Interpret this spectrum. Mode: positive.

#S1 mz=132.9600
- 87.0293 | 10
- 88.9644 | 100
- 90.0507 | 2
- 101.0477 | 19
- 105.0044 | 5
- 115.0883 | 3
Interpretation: Likely inorganic or metal-containing ion. Retention 19.4 min.

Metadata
Sample origin: Homo sapiens
MS platform: LTQ Orbitrap Velos (Thermo Scientific)
Run details: material: maternal plasma
Data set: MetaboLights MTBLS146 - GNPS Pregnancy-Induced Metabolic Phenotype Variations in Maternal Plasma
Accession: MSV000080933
